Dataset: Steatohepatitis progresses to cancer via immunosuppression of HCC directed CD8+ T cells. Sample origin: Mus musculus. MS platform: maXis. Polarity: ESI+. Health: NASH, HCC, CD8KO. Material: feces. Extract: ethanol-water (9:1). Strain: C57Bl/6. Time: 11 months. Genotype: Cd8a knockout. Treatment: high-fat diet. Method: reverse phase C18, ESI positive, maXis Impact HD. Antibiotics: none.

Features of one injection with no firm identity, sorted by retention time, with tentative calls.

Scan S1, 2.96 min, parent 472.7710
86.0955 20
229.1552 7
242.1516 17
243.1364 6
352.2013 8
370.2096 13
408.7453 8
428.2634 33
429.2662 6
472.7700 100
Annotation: Low-mass fragments fit 86.0955 C5H12N+. Formula: undetermined. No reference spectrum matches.

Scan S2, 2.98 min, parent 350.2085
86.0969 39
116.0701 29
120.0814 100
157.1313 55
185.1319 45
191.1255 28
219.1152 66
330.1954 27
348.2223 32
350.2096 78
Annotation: Ion C18H28N3O4+, likely [M+H]+ of C18H27N3O4; structure open.
Ranked candidates for C18H27N3O4 [M+H]+: 7% Ala-Leu-Phe, CC(C)CC(NC(=O)C(C)N)C(=O)NC(Cc1ccccc1)C(=O)O; 7% Leu-Ala-Phe, CC(C)CC(N)C(=O)NC(C)C(=O)NC(Cc1ccccc1)C(=O)O; 5% Ala-Ile-Phe, CCC(C)C(NC(=O)C(C)N)C(=O)NC(Cc1ccccc1)C(=O)O; 4% Ile-Ala-Phe, CCC(C)C(N)C(=O)NC(C)C(=O)NC(Cc1ccccc1)C(=O)O; 77% other

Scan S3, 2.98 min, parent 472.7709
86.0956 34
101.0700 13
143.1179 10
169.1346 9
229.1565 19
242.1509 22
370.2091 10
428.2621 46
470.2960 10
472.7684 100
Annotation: Low-mass fragments fit 86.0956 C5H12N+. Formula: undetermined. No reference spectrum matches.

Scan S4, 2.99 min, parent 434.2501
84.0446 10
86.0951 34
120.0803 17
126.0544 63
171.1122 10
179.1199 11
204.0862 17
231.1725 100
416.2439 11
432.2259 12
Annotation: Losses from the precursor: C8H13NO5 to 231.1725. Low-mass fragments fit 84.0446 C4H6NO+. Formula: undetermined. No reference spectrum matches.

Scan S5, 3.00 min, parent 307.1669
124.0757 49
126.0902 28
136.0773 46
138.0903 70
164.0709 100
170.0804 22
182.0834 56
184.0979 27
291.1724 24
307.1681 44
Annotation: Fragment formulas: 184.0979 C9H14NO3+, 170.0804 C8H12NO3+, 164.0709 C9H10NO2+, 136.0773 C8H10NO+, 124.0757 C7H10NO+. Ion formula probably C16H23N2O4+.

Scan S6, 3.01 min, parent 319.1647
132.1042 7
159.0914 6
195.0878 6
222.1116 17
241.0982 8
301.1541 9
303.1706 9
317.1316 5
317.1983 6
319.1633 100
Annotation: Losses from the precursor: H2O to 301.1541. Formula candidates: C17H23N2O4+ (50% of fragment height). If right, neutral C17H22N2O4, [M+H]+. Assuming C17H23N2O4+: assigned ions: 301.1541 C17H21N2O3+, 222.1116 C12H16NO3+. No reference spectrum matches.

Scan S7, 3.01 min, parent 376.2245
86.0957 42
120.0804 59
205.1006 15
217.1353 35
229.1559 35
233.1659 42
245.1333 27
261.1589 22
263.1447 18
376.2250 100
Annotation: Ion C20H30N3O4+, likely [M+H]+ of C20H29N3O4; structure open. This scan alone may not settle the call.
Ranked candidates for C20H29N3O4 [M+H]+: 19% Ile-Phe-Pro, CCC(C)C(N)C(=O)NC(Cc1ccccc1)C(=O)N1CCCC1C(=O)O; 7% Phe-Pro-Ile, CCC(C)C(NC(=O)C1CCCN1C(=O)C(N)Cc1ccccc1)C(=O)O; 5% Leu-Phe-Pro, CC(C)CC(N)C(=O)NC(Cc1ccccc1)C(=O)N1CCCC1C(=O)O; 4% Leu-Pro-Phe, CC(C)CC(N)C(=O)N1CCCC1C(=O)NC(Cc1ccccc1)C(=O)O; 3% Ile-Pro-Phe, CCC(C)C(N)C(=O)N1CCCC1C(=O)NC(Cc1ccccc1)C(=O)O; 62% other

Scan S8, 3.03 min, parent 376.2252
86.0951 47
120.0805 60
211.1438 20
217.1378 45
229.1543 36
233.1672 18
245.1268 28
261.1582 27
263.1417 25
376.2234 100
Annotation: Ion formula probably C20H30N3O4+. This scan alone may not settle the call.

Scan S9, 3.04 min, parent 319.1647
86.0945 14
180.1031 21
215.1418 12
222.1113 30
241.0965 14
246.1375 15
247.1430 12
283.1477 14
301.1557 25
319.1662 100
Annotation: Losses from the precursor: H2O to 301.1557. Ion formula probably C17H23N2O4+. This scan alone may not settle the call.

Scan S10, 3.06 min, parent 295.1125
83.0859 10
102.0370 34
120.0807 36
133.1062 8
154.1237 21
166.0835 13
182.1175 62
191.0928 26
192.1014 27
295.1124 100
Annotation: Ion formula probably C14H19N2O3S+. This scan alone may not settle the call.

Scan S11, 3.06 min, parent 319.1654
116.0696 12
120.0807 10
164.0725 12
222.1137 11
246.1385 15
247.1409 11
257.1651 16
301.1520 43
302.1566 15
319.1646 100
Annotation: Peaks explained: 257.1651 C16H21N2O+, 222.1137 C12H16NO3+, 120.0807 C8H10N+. Ion formula probably C17H23N2O4+.

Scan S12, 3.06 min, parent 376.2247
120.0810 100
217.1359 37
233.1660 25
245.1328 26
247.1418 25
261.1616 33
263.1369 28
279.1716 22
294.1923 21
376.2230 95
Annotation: Fragment formulas: 261.1616 C15H21N2O2+, 217.1359 C13H17N2O+, 120.0810 C8H10N+. Ion formula probably C20H30N3O4+.
Ranked candidates for C20H29N3O4 [M+H]+: 15% Phe-Pro-Ile, CCC(C)C(NC(=O)C1CCCN1C(=O)C(N)Cc1ccccc1)C(=O)O; 11% Leu-Phe-Pro, CC(C)CC(N)C(=O)NC(Cc1ccccc1)C(=O)N1CCCC1C(=O)O; 5% Ile-Phe-Pro, CCC(C)C(N)C(=O)NC(Cc1ccccc1)C(=O)N1CCCC1C(=O)O; 69% other

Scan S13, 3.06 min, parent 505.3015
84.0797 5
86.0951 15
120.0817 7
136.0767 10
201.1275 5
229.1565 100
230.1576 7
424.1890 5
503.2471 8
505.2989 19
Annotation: Main product ions: 229.1565 C11H21N2O3+, 136.0767 C8H10NO+, 120.0817 C8H10N+. [M+H]+ of C26H40N4O6; a weak lead is CCC(C)C(NC(=O)C1CCCN1C(=O)C(NC(=O)C(N)Cc1ccc(O)cc1)C(C)CC)C(=O)O or something close to it.
Ranked candidates for C26H40N4O6 [M+H]+: 12% CCC(C)C(NC(=O)C1CCCN1C(=O)C(NC(=O)C(N)Cc1ccc(O)cc1)C(C)CC)C(=O)O; 88% other

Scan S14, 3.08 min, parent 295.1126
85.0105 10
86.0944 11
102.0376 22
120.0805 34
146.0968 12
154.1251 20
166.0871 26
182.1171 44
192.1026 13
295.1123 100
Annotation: Ion formula probably C14H19N2O3S+. This scan alone may not settle the call.

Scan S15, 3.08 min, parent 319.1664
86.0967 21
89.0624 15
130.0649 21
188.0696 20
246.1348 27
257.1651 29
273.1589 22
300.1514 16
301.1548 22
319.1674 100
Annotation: Losses from the precursor: H2O to 301.1548. Main product ions: 273.1589 C16H21N2O2+, 257.1651 C16H21N2O+. Ion formula probably C17H23N2O4+.
